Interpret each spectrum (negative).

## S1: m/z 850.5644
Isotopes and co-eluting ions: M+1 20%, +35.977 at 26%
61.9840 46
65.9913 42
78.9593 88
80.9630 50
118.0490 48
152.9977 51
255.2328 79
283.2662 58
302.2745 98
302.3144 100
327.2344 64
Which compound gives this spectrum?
Ion formula C47H81NO10P-; adduct and structure open. A better scan would help confirm this. Retention 999 s. Collision energy 40.

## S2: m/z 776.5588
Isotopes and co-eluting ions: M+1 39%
78.9592 26 O3P-
132.0462 20 C8H6NO-
155.9354 30
253.2188 50 C16H29O2-
255.2341 85 C16H31O2-
302.2720 31
302.3103 35
331.2663 100 C22H35O2-
592.4629 20 C36H65O4P-•
716.5186 53 C43H73O6P-•
776.5588 38 precursor
What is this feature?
A weak lead: PE O-40:6, C45H80NO7P, [M-H]-. A better scan would help confirm this. Retention 1000 s. Collision energy 40.

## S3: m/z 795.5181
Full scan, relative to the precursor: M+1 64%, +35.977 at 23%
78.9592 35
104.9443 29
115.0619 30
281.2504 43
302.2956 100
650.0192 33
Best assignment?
Best ion formula, uncertain: C44H76O10P-. A better scan would help confirm this. Retention 1002 s. Collision energy 40.

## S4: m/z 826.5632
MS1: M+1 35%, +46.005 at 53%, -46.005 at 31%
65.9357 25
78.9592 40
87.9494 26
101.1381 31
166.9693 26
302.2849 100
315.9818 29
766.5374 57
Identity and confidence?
Best ion formula, uncertain: C45H81NO10P-. Retention 1000 s. Collision energy 40.

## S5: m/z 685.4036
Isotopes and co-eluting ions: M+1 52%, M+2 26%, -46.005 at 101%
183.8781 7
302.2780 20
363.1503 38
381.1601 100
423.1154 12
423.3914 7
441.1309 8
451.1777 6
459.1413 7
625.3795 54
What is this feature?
Candidate ion formulas, none certain: C36H63O8P2- (58% of fragment height). Retention 997 s. Collision energy 40.

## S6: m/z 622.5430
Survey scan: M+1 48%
59.0141 76 C2H3O2-
302.2985 100 C22H38-•
397.4893 54
562.5223 70 C36H68NO3- (loss of C2H4O2)
Best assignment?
Best ion formula, uncertain: C38H72NO5-. Retention 999 s. Collision energy 40.

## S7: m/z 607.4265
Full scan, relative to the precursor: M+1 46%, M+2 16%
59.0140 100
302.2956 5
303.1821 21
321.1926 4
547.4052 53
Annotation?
Losses from the precursor: C2H4O2 to 547.4052. Candidate ion formulas, none certain: C32H63O8S- (88% of fragment height). Assuming C32H63O8S-: fragments: 547.4052 C30H59O6S-, 321.1926 C15H29O7-, 303.1821 C15H27O6-, 59.0140 C2H3O2-. Retention 996 s. Collision energy 40.

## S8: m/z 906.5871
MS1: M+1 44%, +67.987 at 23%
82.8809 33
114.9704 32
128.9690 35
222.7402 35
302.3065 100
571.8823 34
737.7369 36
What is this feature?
Best ion formula, uncertain: C50H85NO11P-. A better scan would help confirm this. Some main peaks are unassigned, so the spectrum may be mixed. Retention 998 s. Collision energy 40.

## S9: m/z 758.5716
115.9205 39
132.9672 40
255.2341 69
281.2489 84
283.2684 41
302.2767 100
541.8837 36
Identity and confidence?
Ion formula C42H81NO8P-; adduct and structure open. The spectrum may be mixed. Retention 999 s. Collision energy 40.

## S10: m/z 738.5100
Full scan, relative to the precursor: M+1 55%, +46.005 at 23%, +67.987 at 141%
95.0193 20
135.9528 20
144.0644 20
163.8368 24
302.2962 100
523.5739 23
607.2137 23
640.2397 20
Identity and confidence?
Ion formula C41H73NO8P-; adduct and structure open. A better scan would help confirm this. Retention 1000 s. Collision energy 40.

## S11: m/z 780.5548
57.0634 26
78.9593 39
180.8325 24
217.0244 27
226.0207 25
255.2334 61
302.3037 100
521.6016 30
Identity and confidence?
Best ion formula, uncertain: C44H79NO8P-. A better scan would help confirm this. The spectrum may be mixed. Retention 1002 s. Collision energy 40.

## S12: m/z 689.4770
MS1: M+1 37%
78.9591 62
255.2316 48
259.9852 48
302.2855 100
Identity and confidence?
Best ion formula, uncertain: C37H70O9P-. A better scan would help confirm this. Retention 998 s. Collision energy 40.

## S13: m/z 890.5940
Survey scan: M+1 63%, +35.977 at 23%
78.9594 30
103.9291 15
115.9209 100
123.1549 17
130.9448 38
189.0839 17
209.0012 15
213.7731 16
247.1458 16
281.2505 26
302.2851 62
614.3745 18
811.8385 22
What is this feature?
Best ion formula, uncertain: C50H85NO10P-. Some main peaks are unassigned, so the spectrum may be mixed. Retention 994 s. Collision energy 40.

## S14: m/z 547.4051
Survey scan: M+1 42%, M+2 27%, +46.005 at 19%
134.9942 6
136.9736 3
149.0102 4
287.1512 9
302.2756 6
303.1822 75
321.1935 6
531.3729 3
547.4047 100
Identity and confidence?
Candidate ion formulas, none certain: C30H59O6S- (56% of fragment height). Retention 1002 s. Collision energy 40.

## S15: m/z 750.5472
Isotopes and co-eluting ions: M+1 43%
78.9593 19 O3P-
114.0982 13
148.1810 13
202.8481 13
302.2779 43
302.3200 22
303.2332 100 C20H31O2-
366.6756 14
750.5431 21 precursor
Annotation?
Likely formula C43H78NO7P ([M-H]-, ion C43H77NO7P-). A better scan would help confirm this. Retention 1003 s. Collision energy 40.

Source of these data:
Acquired on: Thermo Q Exactive HF hybrid Orbitrap
Run type: pooled QC
Sample: chromatography: Reversed phase; Thermo Hypersil GOLD aQ (100 x 2.1mm,1.9um); material: Brain cortex
Title: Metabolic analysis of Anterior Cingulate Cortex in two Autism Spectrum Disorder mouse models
